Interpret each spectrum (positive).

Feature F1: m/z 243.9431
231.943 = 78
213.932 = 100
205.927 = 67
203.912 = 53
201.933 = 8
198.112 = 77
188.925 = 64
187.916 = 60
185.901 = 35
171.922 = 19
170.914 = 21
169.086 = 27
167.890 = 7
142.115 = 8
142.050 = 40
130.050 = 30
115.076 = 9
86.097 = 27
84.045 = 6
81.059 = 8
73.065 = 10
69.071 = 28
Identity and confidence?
Reads as inorganic or metal-containing ion. It comes off at 2.9 min.

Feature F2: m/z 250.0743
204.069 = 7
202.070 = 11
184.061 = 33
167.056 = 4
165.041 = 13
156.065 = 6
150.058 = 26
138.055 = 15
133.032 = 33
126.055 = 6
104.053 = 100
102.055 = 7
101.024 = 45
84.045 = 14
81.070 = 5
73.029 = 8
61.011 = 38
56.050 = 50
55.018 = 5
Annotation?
Tentatively N-succinyl methionine, CSCCC(NC(=O)CCC(=O)O)C(=O)O or a related isomer (C9H15NO5S, [M+H]+). Likely class: Carboxylic acids and derivatives. It comes off at 3.0 min.
Possible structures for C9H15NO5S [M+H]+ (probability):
- N-succinyl methionine, CSCCC(NC(=O)CCC(=O)O)C(=O)O, p=44%
- none of these, p=56%
Peak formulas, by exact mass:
- 55.018: C3H3O+
- 56.050: C3H6N+
- 61.011: C2H5S+
- 73.029: C3H5O2+
- 81.070: C6H9+
- 84.045: C4H6NO+
- 101.024: C4H5O3+
- 102.055: C4H8NO2+
- 104.053: C4H10NS+
- 126.055: C6H8NO2+
- 133.032: C5H9O2S+
- 138.055: C7H8NO2+
- 150.058: C5H12NO2S+
- 156.065: C7H10NO3+
- 184.061: C8H10NO4+
- 204.069: C8H14NO3S+

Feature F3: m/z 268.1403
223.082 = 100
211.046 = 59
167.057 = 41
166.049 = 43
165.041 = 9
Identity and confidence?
Precursor loses C2H7N to 223.082. Small ions: 167.057 C6H7N4O2+, 165.041 C6H5N4O2+. Formula: undetermined. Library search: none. It comes off at 3.0 min.

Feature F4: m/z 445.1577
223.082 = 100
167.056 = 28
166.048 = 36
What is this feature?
Tentative composition C18H21N8O6+. It comes off at 3.0 min.
Peak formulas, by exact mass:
- 166.048: C6H6N4O2+•
- 167.056: C6H7N4O2+
- 223.082: C9H11N4O3+

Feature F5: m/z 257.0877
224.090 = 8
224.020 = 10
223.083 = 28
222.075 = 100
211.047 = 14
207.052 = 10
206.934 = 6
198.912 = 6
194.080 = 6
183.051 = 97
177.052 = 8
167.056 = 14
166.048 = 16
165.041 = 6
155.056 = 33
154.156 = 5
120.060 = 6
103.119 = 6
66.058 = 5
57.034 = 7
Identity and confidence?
Tentative composition C9H13N4O5+. It comes off at 3.0 min.
Peak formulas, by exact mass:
- 57.034: C3H5O+
- 155.056: C5H7N4O2+
- 165.041: C6H5N4O2+
- 166.048: C6H6N4O2+•
- 167.056: C6H7N4O2+
- 183.051: C6H7N4O3+
- 207.052: C8H7N4O3+
- 211.047: C7H7N4O4+
- 222.075: C9H10N4O3+•

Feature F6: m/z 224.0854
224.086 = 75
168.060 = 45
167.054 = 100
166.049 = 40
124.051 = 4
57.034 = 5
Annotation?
Reads as siloxane background ion. It comes off at 3.0 min.

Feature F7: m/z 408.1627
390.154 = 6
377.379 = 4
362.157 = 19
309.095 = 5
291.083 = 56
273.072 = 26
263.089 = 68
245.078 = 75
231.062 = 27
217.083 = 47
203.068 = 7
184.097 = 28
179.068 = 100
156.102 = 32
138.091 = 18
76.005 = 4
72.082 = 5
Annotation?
Precursor loses CH2O2 to 362.157. Small ions: 156.102 C8H14NO2+, 138.091 C8H12NO+. Formula: undetermined. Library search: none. It comes off at 3.0 min.

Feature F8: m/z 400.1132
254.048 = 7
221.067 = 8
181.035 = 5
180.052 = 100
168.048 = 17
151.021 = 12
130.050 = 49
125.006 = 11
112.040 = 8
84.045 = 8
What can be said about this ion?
Small ions: 130.050 C5H8NO3+, 112.040 C5H6NO2+, 84.045 C4H6NO+. Formula: undetermined. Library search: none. It comes off at 3.1 min.

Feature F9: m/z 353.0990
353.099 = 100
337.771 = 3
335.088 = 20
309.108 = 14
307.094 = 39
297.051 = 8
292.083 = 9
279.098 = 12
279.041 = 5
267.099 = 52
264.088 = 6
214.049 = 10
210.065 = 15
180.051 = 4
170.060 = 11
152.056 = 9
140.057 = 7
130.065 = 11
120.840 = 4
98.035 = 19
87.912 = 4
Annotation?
Precursor loses H2O to 335.088, CH2O2 to 307.094, C3H2O3 to 267.099. Small ions: 130.065 C9H8N+, 98.035 C3H4N3O+. Often a marker: 130.065 (indole methylene); isomers are possible. Formula: undetermined. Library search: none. It comes off at 3.1 min.

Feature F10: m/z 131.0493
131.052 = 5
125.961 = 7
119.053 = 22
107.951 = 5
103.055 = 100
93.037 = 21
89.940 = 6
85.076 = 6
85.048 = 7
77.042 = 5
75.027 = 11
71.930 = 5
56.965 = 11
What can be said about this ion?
Tentative composition C9H7O+. Possibly formed in the source. It comes off at 3.2 min.
Peak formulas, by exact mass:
- 103.055: C8H7+

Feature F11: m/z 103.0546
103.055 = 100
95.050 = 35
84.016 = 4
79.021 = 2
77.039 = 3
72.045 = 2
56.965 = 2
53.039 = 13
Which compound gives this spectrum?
Tentative composition C8H7+. The call may need more than this one scan. It comes off at 3.2 min.

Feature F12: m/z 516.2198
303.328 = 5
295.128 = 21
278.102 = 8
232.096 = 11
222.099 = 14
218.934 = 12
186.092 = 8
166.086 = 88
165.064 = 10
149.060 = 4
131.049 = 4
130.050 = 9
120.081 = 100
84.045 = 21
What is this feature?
Small ions: 130.050 C5H8NO3+, 120.081 C8H10N+, 84.045 C4H6NO+. Often a marker: 120.081 (phenylalanine immonium), 84.045 (glutamate or glutamine fragment); isomers are possible. Formula: undetermined. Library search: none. It comes off at 3.2 min.

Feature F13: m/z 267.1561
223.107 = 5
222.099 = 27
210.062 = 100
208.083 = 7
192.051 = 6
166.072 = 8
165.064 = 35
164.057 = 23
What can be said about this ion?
Precursor loses C2H7N to 222.099. Small ions: 166.072 C6H8N5O+, 164.057 C6H6N5O+. Formula: undetermined. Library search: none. It comes off at 3.3 min.

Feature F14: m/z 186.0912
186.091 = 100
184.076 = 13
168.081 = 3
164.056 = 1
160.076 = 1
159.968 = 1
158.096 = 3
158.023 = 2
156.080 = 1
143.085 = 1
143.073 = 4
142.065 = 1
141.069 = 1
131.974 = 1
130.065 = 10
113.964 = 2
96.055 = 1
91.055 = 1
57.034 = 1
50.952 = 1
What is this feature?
Precursor loses H2O to 168.081, CO to 158.096, CH3NO to 141.069. Ranked ion formulas (unconfirmed): C12H12NO+ 0.97. If right, neutral C12H11NO, [M+H]+. Under C12H12NO+: fragments: 168.081 C12H10N+, 160.076 C10H10NO+, 158.096 C11H12N+, 156.080 C11H10N+, 142.065 C10H8N+, 141.069 C11H9+, 130.065 C9H8N+, 91.055 C7H7+, 57.034 C3H5O+. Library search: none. It comes off at 3.3 min.

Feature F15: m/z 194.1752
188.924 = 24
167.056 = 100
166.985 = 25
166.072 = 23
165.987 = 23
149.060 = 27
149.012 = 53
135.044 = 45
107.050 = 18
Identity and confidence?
Formula: undetermined. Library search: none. It comes off at 3.4 min.

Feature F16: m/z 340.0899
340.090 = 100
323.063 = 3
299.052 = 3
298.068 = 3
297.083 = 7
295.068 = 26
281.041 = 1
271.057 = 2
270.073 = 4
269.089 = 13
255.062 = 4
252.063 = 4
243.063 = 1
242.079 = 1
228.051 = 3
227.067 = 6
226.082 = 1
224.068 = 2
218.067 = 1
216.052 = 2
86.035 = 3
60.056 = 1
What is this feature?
Precursor loses NH3 to 323.063, HNCO to 297.083, CH3NO to 295.068. Formula: undetermined. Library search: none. It comes off at 3.4 min.

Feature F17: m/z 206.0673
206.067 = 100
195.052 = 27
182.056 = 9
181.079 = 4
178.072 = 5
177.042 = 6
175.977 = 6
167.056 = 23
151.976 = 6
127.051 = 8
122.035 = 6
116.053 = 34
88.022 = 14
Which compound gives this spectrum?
Precursor loses CO to 178.072. Small ions: 127.051 C5H7N2O2+, 122.035 C5H4N3O+. Formula: undetermined. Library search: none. It comes off at 3.5 min.

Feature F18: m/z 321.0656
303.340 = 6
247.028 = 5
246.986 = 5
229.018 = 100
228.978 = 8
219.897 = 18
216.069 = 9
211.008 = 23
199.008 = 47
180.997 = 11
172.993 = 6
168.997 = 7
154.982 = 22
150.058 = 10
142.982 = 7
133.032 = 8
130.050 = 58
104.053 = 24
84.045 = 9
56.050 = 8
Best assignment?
Small ions: 84.045 C4H6NO+. Formula: undetermined. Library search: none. It comes off at 3.5 min.

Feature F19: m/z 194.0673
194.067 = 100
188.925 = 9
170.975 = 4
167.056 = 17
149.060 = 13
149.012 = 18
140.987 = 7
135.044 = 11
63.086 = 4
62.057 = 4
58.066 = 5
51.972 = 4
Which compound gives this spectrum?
Tentative composition C7H8N5O2+. The call may need more than this one scan. It comes off at 3.6 min.

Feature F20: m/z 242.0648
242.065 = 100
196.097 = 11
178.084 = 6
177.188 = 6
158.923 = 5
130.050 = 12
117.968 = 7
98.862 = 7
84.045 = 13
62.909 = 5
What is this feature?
The ion is C9H9N5NaO2+. This ion alone may not settle the call. It comes off at 3.6 min.

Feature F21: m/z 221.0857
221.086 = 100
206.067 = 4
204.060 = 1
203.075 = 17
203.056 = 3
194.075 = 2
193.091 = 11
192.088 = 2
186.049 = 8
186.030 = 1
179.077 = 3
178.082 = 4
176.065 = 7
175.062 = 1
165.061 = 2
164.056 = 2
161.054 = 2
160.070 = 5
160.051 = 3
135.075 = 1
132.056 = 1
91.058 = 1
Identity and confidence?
The ion is C9H10N5O2+. What was isolated is the M+1 isotope of that ion. It comes off at 3.6 min.

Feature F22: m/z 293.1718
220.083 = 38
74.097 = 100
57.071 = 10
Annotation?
Small ions: 74.097 C4H12N+. Ranked ion formulas (unconfirmed): C13H29N2OS2+ 0.46. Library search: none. It comes off at 3.7 min.

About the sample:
Species: Synechococcus elongatus
MS platform: Q Exactive HF
Preparation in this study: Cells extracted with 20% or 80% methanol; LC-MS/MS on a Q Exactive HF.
Sample: strain: PCC 7942; genotype: wild type; extract: 20% methanol
Study: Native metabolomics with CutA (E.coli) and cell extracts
Keywords: Native metabolomics, CutA
